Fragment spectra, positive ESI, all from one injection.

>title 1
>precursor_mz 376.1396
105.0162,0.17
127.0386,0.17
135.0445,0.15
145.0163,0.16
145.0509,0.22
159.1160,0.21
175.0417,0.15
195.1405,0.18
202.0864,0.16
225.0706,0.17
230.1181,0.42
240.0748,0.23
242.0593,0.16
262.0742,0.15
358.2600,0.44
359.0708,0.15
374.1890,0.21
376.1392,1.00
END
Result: Small ions: 145.0509 C7H5N4+, 127.0386 C6H7O3+. No formula scored well. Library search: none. It comes off at 1.8 min.

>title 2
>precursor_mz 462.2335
105.0701,0.10 [C8H9+]
135.1186,0.09
151.0397,0.10 [C8H7O3+]
161.0760,0.10
161.1333,0.95 [C12H17+]
167.0677,0.10
177.0405,0.12
179.1459,0.12
187.0587,0.09
192.0636,0.09
214.0481,1.00 [C9H10O6+•]
215.0508,0.15
232.0516,0.14
284.1016,0.09
376.1034,0.10
410.0836,0.12
418.1126,0.15
419.1145,0.13
END
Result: Ion formula probably C21H36NO10+. Confidence 0.69. It comes off at 1.9 min.

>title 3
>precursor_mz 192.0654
105.0678,0.08
132.0917,0.07
133.0617,0.26
133.9864,0.12
161.0565,0.26
161.1981,0.04
162.0642,0.13
167.9672,0.09
177.0425,0.98 [C9H7NO3+•]
192.0649,1.00 [precursor]
END
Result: Ion formula probably C10H10NO3+. This scan alone may not settle the call. Confidence 0.72. It comes off at 1.9 min.
Chance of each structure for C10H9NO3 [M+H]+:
- 6-hydroxy-5-methoxy-1H-quinolin-4-one, COc1c(O)ccc2[nH]ccc(=O)c12: 0.09
- 8-hydroxy-7-methoxy-1H-quinolin-4-one, COc1ccc2c(=O)cc[nH]c2c1O: 0.03
- 4-hydroxy-8-methoxy-1H-quinolin-2-one, COc1cccc2c(O)cc(=O)[nH]c12: 0.03
- not listed: 0.85

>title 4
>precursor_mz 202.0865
115.0578,0.04
115.9464,0.03
116.0596,0.03
125.9714,0.02
143.0738,0.04
144.0803,0.29 [C10H10N+]
145.0823,0.02
146.1063,0.03
160.0749,0.04 [C10H10NO+]
166.0527,0.04
170.0702,0.03
172.0758,0.57 [C11H10NO+]
173.0762,0.11
174.0925,0.04
186.1003,0.03
187.0674,0.06
200.0710,0.04
202.0856,1.00 [precursor]
END
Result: Ion C12H12NO2+, likely [M+H]+ of C12H11NO2; structure open. This scan alone may not settle the call. Confidence 0.76. It comes off at 1.9 min.

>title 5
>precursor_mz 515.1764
133.0652,0.06 [C9H9O+]
172.0692,0.05
183.1043,0.06
184.1161,0.05
189.0550,1.00 [C11H9O3+]
190.0570,0.13
207.0654,0.69 [C11H11O4+]
208.0729,0.16 [C11H12O4+•]
214.1241,0.08
244.1350,0.05
249.1174,0.05
262.1527,0.05
284.1612,0.07
302.1769,0.09
464.2259,0.05
482.2336,0.15
500.2530,0.10
513.2307,0.07
END
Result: Ion C23H31O13+, likely [M+H]+ of C23H30O13; structure open. Confidence 0.80. It comes off at 1.9 min.

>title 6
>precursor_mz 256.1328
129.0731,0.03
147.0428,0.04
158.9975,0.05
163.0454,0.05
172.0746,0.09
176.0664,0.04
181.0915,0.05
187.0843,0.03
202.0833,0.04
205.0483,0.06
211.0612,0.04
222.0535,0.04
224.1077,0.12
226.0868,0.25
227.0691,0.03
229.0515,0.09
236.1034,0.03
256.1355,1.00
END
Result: Neutral losses: CH4O to 224.1077. No formula scored well. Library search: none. It comes off at 1.9 min.

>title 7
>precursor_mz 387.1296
119.0500,0.07 [C8H7O+]
122.0285,0.06
145.0368,0.06
147.0423,0.14
148.0476,0.03
160.0866,0.03
169.0846,0.03
175.0403,0.23
176.0438,0.03
177.0569,0.06
187.1130,0.19
188.1188,0.07
205.1229,0.11 [C13H17O2+]
207.0655,1.00 [C11H11O4+]
208.0694,0.10
223.1345,0.08
265.1060,0.03
369.1157,0.09
END
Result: Ion C17H23O10+, likely [M+H]+ of C17H22O10; structure open. This scan alone may not settle the call. Confidence 0.78. It comes off at 1.9 min.

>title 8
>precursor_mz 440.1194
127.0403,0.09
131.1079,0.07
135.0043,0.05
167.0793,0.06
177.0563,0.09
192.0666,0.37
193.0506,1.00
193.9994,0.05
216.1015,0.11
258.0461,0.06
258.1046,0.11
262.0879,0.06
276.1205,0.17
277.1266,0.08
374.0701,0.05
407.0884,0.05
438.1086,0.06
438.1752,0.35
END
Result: Ion formula probably C19H22NO11+. This scan alone may not settle the call. It comes off at 1.9 min.

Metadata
Sample origin: Citrus sinensis
Acquired on: maXis 4G
Preparation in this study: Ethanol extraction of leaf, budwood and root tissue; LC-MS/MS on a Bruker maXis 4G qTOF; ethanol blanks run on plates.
This injection: genotype: rootstock Swingle; setting: orchard grove; disease rating: 1; material: Roots; health: Survivor; strain: Hamlin scion; extract: ethanol
Study: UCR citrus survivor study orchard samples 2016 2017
